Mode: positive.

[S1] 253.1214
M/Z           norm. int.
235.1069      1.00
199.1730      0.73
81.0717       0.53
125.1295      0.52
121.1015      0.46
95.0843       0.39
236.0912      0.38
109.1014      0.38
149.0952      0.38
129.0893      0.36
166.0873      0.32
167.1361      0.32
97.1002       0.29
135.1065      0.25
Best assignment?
Ion formula probably C17H17O2+. The call may need more than this one scan. tR 70 s.

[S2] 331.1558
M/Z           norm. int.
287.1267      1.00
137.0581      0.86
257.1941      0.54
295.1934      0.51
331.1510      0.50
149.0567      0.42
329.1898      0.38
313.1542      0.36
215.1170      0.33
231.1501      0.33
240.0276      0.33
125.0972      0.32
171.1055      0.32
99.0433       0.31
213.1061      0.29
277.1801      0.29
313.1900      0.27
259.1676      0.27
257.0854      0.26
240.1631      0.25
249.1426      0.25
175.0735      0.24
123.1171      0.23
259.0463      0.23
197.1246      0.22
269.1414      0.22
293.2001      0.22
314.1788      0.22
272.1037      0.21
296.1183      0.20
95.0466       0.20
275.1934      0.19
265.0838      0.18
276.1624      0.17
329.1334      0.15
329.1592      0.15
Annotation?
Precursor loses H2O + NH3 to 296.1183. By mass alone: 123.1171 C9H15+. tR 210 s.

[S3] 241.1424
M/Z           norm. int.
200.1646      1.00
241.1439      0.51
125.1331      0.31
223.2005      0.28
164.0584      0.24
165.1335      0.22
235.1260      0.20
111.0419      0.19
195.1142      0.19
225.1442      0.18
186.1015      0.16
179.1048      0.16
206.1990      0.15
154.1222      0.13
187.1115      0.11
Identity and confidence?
Precursor loses 3 H2O to 187.1115. tR 213 s.

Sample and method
Species: Homo sapiens
Acquired on: maXis
Preparation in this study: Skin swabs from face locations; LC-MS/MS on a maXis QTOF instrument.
Material: facial skin swab
Time: day 1, 24 hours after first use
Treatment: Colgate facial cleanser
Title: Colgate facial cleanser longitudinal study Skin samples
